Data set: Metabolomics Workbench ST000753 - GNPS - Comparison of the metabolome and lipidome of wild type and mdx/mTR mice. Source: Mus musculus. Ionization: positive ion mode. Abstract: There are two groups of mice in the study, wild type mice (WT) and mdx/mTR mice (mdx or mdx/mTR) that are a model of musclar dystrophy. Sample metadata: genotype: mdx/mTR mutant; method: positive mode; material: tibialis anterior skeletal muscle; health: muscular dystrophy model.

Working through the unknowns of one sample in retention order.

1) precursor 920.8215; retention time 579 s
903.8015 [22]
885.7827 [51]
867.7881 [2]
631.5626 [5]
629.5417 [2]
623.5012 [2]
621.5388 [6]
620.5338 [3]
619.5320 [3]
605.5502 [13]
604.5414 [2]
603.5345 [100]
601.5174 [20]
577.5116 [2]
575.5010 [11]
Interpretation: Losses from the precursor: H2O + NH3 to 885.7827. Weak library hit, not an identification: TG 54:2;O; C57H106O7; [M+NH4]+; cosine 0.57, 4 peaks.

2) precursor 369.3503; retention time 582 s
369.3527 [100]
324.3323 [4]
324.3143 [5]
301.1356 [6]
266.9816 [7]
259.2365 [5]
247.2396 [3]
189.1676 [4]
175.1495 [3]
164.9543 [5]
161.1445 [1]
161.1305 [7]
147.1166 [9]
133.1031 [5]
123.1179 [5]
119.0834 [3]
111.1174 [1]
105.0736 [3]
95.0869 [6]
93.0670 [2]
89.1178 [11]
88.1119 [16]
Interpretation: Small ions: 147.1166 C11H15+, 111.1174 C8H15+, 88.1119 C5H14N+.

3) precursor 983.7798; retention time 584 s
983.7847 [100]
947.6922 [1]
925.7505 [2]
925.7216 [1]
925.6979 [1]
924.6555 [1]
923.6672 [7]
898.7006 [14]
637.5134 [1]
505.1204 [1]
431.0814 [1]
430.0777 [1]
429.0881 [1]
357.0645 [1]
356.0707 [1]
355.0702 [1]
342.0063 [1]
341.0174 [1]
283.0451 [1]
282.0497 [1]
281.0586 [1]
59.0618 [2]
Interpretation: Best ion formula, uncertain: C63H103N2O6+. Another ion of the same compound would help confirm this. Estimated probability 0.60.

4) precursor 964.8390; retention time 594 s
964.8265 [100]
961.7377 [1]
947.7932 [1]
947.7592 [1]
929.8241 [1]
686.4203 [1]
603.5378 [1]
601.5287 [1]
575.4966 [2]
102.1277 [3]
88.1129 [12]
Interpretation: Best ion formula, uncertain: C62H110NO6+. Estimated probability 0.59.

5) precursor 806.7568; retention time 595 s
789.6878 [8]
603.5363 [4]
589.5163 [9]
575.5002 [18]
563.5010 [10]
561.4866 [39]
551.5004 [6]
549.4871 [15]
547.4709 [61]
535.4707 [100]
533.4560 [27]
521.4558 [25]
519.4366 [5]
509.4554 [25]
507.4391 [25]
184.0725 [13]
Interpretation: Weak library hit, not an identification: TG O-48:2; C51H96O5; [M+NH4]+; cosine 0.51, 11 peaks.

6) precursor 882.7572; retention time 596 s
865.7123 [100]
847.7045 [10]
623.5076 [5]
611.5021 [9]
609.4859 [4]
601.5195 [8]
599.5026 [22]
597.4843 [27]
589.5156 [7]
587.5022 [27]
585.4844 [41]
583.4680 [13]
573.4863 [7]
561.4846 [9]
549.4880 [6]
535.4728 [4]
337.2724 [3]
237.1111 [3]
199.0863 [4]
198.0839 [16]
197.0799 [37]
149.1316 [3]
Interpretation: Composition C56H100NO6+; not identified further. Likely class: Glycerolipids. Estimated probability 0.99.

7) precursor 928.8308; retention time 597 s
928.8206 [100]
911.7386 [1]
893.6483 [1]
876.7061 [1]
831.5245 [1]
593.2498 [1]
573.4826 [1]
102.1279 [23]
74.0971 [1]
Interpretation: Small ions: 102.1279 C6H16N+, 74.0971 C4H12N+.

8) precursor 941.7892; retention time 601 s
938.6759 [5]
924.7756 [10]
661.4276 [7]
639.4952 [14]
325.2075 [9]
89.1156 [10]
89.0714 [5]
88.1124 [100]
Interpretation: Small ions: 89.0714 C3H9N2O+, 88.1124 C5H14N+.
